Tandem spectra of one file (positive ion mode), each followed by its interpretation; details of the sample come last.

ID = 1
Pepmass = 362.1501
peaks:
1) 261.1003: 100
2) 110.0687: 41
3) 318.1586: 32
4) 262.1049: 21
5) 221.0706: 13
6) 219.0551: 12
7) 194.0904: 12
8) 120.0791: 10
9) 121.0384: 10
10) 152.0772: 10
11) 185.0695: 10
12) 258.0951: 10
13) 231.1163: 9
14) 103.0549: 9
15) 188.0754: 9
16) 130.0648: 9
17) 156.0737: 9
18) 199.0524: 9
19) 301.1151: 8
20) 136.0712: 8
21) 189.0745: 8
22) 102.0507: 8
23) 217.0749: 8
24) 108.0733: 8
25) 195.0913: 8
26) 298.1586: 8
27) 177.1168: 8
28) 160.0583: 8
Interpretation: [M+H]+ of C18H20FN3O4, probably Levofloxacin, CC1COc2c(N3CCN(C)CC3)c(F)cc3c(=O)c(C(=O)O)cn1c23. (p = 0.78). Elutes at 173 s.
Ranked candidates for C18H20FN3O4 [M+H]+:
  78% Levofloxacin, CC1COc2c(N3CCN(C)CC3)c(F)cc3c(=O)c(C(=O)O)cn1c23
  4% CC1COc2c(F)c(N3CCN(C)CC3)cc3c(=O)c(C(=O)O)cn1c23
  18% none of these
Peak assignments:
  130.0648 C9H8N+
  136.0712 C3H10N3O3+
  195.0913 C13H11N2+
  199.0524 C8H8FN2O3+
  217.0749 C15H9N2+
  219.0551 C11H8FN2O2+
  221.0706 C11H10FN2O2+
  261.1003 C14H15NO4+•

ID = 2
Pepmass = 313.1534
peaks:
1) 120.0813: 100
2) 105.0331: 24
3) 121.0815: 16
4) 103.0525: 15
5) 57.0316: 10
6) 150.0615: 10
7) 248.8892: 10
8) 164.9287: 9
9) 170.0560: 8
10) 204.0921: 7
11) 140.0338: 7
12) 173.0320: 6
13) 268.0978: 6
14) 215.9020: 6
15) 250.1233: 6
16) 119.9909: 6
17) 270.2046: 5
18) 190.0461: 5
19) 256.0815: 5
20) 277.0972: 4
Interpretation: Tentatively Phe-Phe, NC(Cc1ccccc1)C(=O)NC(Cc1ccccc1)C(=O)O or a related isomer (C18H20N2O3, [M+H]+). (p = 0.61). Elutes at 208 s.
Ranked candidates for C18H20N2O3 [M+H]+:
  44% Phe-Phe, NC(Cc1ccccc1)C(=O)NC(Cc1ccccc1)C(=O)O
  56% none of these
Peak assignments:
  105.0331 C7H5O+
  120.0813 C8H10N+
  140.0338 C6H6NO3+
  250.1233 C17H16NO+ loss of CH5NO2
  268.0978 C16H14NO3+ loss of C2H7N

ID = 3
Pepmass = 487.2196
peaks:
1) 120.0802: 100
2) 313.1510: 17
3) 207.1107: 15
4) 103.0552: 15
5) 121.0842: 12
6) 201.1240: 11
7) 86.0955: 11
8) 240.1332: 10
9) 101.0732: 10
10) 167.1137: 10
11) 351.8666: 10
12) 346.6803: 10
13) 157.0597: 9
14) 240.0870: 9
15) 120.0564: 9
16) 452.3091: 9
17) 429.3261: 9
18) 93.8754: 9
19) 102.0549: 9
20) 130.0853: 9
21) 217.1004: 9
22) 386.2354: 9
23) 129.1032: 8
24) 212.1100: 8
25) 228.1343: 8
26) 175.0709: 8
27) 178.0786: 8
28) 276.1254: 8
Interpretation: Best ion formula, uncertain: C24H31N4O7+. (p = 0.53). Elutes at 226 s.
Ranked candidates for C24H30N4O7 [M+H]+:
  4% NC(Cc1ccccc1)C(=O)NC(CO)C(=O)OC(=O)C(CO)NC(=O)C(N)Cc1ccccc1
  4% NC(Cc1ccccc1)C(=O)NC(CO)C(=O)NC(CO)C(=O)NC(Cc1ccccc1)C(=O)O (in silico)
  3% NC(CO)C(=O)NC(CO)C(=O)NC(Cc1ccccc1)C(=O)NC(Cc1ccccc1)C(=O)O (in silico)
  3% NC(Cc1ccccc1)C(=O)NC(Cc1ccccc1)C(=O)NC(CO)C(=O)NC(CO)C(=O)O (in silico)
  86% none of these
Peak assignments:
  86.0955 C5H12N+
  102.0549 C4H8NO2+
  103.0552 C8H7+
  120.0564 C6H6N3+
  120.0802 C8H10N+
  129.1032 C6H13N2O+
  130.0853 C6H12NO2+
  157.0597 C6H9N2O3+
  167.1137 C4H15N4O3+
  175.0709 C6H11N2O4+
  201.1240 C9H17N2O3+
  217.1004 C17H13+
  228.1343 C10H18N3O3+
  240.0870 C11H14NO5+
  240.1332 C11H18N3O3+
  313.1510 C13H21N4O5+

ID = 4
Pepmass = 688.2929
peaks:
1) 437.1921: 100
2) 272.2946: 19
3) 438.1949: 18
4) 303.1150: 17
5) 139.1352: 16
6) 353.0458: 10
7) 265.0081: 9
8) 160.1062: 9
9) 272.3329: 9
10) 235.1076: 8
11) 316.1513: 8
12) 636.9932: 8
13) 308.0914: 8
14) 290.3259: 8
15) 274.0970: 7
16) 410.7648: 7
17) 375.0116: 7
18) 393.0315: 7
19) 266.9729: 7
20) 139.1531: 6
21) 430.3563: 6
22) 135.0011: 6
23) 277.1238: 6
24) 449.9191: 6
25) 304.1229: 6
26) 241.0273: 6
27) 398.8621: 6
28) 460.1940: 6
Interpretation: Formula candidates: C33H47NNaO13+, score 0.09. Elutes at 378 s.

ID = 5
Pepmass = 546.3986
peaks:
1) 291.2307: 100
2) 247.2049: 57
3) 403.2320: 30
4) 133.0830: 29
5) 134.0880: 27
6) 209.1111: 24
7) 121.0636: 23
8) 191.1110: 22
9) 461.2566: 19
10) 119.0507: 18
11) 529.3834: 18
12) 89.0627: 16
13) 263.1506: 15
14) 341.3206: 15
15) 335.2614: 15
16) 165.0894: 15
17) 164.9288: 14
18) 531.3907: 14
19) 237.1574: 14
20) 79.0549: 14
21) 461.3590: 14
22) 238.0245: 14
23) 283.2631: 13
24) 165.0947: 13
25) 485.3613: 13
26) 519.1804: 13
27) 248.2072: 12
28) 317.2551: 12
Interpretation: Likely formula C29H52O8 ([M+NH4]+, ion C29H56NO8+). Some main peaks are unassigned, so the spectrum may be mixed. Elutes at 440 s.

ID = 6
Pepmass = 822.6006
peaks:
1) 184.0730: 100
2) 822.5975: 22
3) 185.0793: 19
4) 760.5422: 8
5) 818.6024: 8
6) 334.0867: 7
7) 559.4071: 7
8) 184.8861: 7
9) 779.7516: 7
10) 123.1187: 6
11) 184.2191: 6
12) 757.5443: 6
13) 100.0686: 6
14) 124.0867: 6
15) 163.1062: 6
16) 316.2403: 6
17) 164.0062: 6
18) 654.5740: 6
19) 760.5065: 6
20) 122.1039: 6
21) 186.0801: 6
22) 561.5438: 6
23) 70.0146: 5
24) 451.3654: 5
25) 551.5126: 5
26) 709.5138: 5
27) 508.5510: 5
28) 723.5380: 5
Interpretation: Best ion formula, uncertain: C47H85NO8P+. Elutes at 590 s.
Peak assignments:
  184.0730 C5H15NO4P+
  709.5138 C41H74O7P+
  822.5975 C47H85NO8P+ precursor

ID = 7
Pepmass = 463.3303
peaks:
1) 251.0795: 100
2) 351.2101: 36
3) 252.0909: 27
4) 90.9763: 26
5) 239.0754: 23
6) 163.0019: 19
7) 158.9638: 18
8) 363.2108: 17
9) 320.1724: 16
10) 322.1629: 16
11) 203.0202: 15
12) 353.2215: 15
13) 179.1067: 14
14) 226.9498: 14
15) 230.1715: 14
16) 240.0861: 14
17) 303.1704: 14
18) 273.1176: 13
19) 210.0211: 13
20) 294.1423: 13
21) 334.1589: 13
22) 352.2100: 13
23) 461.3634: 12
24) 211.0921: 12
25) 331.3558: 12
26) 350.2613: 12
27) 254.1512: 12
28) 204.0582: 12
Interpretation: Best ion formula, uncertain: C30H43N2O2+. Some main peaks are unassigned, so the spectrum may be mixed. Elutes at 667 s.

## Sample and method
Organism: Homo sapiens
Instrument: maXis
Study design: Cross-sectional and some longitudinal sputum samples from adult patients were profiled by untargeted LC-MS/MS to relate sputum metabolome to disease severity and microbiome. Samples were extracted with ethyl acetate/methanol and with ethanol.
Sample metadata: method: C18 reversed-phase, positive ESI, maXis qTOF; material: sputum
Project: Cross Sectional CF Sputum Samples
